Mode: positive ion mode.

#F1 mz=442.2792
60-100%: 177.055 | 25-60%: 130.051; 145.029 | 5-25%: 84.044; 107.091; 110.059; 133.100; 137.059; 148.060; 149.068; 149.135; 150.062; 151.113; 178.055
Tentative composition C23H40NO7+. Retention time: 5.1 min.

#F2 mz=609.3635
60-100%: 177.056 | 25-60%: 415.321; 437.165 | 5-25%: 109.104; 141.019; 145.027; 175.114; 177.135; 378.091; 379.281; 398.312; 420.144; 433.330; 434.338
Precursor loses C6H8O6 to 433.330. Retention time: 5.2 min.

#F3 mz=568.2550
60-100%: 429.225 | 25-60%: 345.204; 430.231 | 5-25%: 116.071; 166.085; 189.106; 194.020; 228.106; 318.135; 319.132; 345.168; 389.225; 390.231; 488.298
Likely formula C26H43NO9S ([M+Na]+, ion C26H43NNaO9S+). This ion alone may not settle the call. (p = 0.88). Retention time: 5.2 min.
Peak formulas, by exact mass: 116.071 = C5H10NO2+ | 166.085 = C9H12NO2+ | 228.106 = C11H18NO2S+ | 319.132 = C16H24NaO3S+ | 345.168 = C18H26NaO5+ | 390.231 = C19H36NO5S+ | 488.298 = C26H43NNaO6+ loss of SO3

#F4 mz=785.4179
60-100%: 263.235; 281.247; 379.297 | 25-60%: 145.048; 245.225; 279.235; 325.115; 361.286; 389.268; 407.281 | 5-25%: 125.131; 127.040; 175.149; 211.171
Tentative composition C36H65O18+. This scan alone may not settle the call. Retention time: 5.3 min.

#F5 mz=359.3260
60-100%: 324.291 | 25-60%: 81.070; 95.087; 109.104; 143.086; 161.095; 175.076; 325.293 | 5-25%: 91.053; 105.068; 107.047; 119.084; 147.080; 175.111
Tentative composition C20H43N2O3+. The call may need more than this one scan. Retention time: 5.4 min.

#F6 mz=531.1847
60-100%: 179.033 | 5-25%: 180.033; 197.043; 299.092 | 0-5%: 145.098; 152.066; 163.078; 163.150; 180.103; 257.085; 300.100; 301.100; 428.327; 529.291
Likely formula C27H30O11 ([M+H]+, ion C27H31O11+). (p = 0.76). Retention time: 5.4 min.
Peak formulas, by exact mass: 179.033 = C9H7O4+ | 197.043 = C9H9O5+ | 299.092 = C17H15O5+

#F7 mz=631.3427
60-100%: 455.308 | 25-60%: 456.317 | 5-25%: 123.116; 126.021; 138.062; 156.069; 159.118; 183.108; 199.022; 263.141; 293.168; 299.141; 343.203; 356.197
Tentative composition C33H52NaO10+. This scan alone may not settle the call. Retention time: 5.5 min.

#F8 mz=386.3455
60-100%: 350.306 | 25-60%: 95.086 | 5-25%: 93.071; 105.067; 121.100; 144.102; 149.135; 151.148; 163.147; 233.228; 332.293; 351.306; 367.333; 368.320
Small ions: 163.147 C12H19+, 151.148 C11H19+, 144.102 C7H14NO2+, 121.100 C9H13+. Retention time: 5.6 min.

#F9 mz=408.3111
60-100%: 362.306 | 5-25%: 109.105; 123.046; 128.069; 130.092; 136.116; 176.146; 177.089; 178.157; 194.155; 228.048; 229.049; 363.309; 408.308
Tentative composition C24H42NO4+. (p = 0.80). Retention time: 5.7 min.
Peak formulas, by exact mass: 362.306 = C23H40NO2+ loss of CH2O2 | 408.308 = C24H42NO4+ precursor

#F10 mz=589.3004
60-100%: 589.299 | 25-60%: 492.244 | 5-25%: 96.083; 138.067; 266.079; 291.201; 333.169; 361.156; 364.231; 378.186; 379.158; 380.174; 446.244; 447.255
Unassigned. Retention time: 5.8 min.

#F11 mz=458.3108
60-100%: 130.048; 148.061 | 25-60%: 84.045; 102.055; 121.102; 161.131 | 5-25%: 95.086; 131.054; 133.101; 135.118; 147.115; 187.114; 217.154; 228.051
The ion is C24H44NO7+. Retention time: 5.8 min.

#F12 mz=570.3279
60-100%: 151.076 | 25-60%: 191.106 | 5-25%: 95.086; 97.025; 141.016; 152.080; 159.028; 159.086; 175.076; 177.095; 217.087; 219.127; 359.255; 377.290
Small ions: 151.076 C9H11O2+, 95.086 C7H11+. Retention time: 6.0 min.

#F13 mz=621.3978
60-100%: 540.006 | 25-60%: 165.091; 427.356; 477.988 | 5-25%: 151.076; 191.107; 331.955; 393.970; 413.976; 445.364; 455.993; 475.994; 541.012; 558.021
Precursor loses C6H8O6 to 445.364. Retention time: 6.1 min.

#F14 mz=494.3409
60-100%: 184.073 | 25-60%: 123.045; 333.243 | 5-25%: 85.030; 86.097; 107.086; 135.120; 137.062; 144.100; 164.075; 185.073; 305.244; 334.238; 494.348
Small ions: 107.086 C8H11+, 86.097 C5H12N+. Retention time: 6.2 min.

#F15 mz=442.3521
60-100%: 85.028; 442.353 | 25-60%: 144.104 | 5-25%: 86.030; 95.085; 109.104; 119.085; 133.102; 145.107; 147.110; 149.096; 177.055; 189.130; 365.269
Tentative composition C25H48NO5+. This scan alone may not settle the call. (p = 0.87). Retention time: 6.2 min.
Peak formulas, by exact mass: 85.028 = C4H5O2+ | 95.085 = C7H11+ | 119.085 = C9H11+ | 149.096 = C10H13O+ | 365.269 = C22H37O4+ loss of C3H11NO | 442.353 = C25H48NO5+ precursor

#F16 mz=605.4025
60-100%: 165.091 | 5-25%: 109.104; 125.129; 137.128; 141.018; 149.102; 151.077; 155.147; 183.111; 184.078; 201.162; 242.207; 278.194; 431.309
Tentative composition C35H57O8+. (p = 0.89). Retention time: 6.2 min.
Peak formulas, by exact mass: 141.018 = C6H5O4+ | 165.091 = C10H13O2+

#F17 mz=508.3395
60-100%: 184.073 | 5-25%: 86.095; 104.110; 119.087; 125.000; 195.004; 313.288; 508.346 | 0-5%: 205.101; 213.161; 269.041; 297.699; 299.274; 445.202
Likely the lipid LPC 17:1 (C25H50NO7P, [M+H]+). (p = 0.76). Retention time: 6.5 min.
Peak formulas, by exact mass: 125.000 = C2H6O4P+ | 184.073 = C5H15NO4P+ | 205.101 = C16H13+ | 299.274 = C22H35+ | 313.288 = C23H37+

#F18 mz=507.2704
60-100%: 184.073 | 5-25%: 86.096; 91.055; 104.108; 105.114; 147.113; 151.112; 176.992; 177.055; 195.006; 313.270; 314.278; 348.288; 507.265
Small ions: 151.112 C10H15O+, 105.114 C3H13N4+, 91.055 C7H7+, 86.096 C5H12N+. Retention time: 6.6 min.

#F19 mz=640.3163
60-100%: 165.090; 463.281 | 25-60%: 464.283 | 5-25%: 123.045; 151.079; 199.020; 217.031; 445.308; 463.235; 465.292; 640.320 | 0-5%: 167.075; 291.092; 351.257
Tentative composition C37H43N4O6+. The selected precursor is its M+1 isotope peak. Retention time: 6.6 min.

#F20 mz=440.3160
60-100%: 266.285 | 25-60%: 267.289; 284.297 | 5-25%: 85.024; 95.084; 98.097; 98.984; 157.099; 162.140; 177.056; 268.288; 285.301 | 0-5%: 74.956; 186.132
Tentative composition C28H42NO3+. (p = 0.80). Retention time: 6.7 min.
Peak formulas, by exact mass: 98.097 = C6H12N+ | 266.285 = C18H36N+

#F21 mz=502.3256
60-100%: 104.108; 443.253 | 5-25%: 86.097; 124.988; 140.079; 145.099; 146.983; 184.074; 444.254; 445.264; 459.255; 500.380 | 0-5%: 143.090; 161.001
The ion is C24H50NNaO6P+. This scan alone may not settle the call. Retention time: 6.9 min.

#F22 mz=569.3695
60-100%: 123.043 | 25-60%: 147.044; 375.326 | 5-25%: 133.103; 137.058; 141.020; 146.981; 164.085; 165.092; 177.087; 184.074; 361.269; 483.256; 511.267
Tentative composition C31H53O9+. This scan alone may not settle the call. (p = 0.78). Retention time: 7.0 min.
Peak formulas, by exact mass: 123.043 = C7H7O2+ | 147.044 = C9H7O2+ | 165.092 = C10H13O2+ | 375.326 = C25H43O2+ | 483.256 = C25H39O9+ loss of C6H14

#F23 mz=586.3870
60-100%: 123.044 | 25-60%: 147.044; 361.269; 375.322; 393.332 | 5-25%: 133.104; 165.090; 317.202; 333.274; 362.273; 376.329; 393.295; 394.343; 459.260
Small ions: 123.044 C7H7O2+. Retention time: 7.1 min.

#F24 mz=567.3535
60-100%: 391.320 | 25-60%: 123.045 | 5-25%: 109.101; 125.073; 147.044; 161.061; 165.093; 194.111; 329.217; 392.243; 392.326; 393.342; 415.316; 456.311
Precursor loses C6H8O6 to 391.320. Small ions: 109.101 C8H13+. Retention time: 7.2 min.

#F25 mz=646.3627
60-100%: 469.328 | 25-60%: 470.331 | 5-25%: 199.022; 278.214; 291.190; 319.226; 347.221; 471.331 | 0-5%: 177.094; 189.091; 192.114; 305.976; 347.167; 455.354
Tentative composition C34H54NaO10+. The selected precursor is its M+1 isotope peak. (p = 0.75). Retention time: 7.2 min.

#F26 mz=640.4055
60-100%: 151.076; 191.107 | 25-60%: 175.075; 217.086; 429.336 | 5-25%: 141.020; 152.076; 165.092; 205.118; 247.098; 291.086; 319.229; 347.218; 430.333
Tentative composition C34H58NO10+. (p = 0.66). Retention time: 7.2 min.
Candidates for C34H54O10 [M+NH4]+, with the chance of each: Cc1c(OC2OC(C(=O)O)C(O)C(O)C2O)cc2c(c1C)OC(C)(CCCC(C)CCCC(C)CCCC(C)C(=O)O)CC2 (in silico) (0.07) | Cc1c(O)cc2c(c1C)OC(C)(CCCC(C)CCCC(C)CCCC(C)C(=O)OC1OC(C(=O)O)C(O)C(O)C1O)CC2 (in silico) (0.03) | not listed (0.90)
Peak formulas, by exact mass: 151.076 = C9H11O2+ | 175.075 = C11H11O2+ | 191.107 = C12H15O2+ | 217.086 = C13H13O3+ | 247.098 = C17H13NO+• | 291.086 = C15H15O6+ | 319.229 = C23H29N+• | 429.336 = C28H45O3+

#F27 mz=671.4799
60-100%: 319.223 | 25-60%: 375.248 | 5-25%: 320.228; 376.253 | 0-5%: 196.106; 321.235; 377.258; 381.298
Tentative composition C39H68NaO7+. Retention time: 7.3 min.
Peak formulas, by exact mass: 319.223 = C18H32NaO3+ | 375.248 = C21H36NaO4+

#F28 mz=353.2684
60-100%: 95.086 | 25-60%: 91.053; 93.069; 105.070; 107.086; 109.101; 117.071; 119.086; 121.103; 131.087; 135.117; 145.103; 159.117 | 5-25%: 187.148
A weak lead: MG 18:3, C21H36O4, [M+H]+. (p = 0.55). Retention time: 7.3 min.
Peak formulas, by exact mass: 91.053 = C7H7+ | 93.069 = C7H9+ | 95.086 = C7H11+ | 105.070 = C8H9+ | 107.086 = C8H11+ | 109.101 = C8H13+ | 117.071 = C9H9+ | 135.117 = C10H15+ | 159.117 = C12H15+ | 187.148 = C14H19+

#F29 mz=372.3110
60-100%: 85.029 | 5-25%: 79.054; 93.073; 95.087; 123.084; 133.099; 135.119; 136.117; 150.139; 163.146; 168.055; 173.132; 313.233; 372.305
The ion is C21H42NO4+. Retention time: 7.4 min.

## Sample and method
Source: Mus musculus
Instrument: maXis
Study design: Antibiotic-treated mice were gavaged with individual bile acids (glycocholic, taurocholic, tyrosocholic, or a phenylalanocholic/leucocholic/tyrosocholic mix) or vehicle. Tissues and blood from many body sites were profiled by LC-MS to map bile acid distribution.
Extract: methanol-water (7:3)
Treatment: gavage of Glycocholic acid
Health: healthy
Material: feces
Method: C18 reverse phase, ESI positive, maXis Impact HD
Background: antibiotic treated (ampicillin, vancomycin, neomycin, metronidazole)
Title: Antibiotic Mice All Tissue
Tags: Antibiotics, Bile Acids, Mice tissue
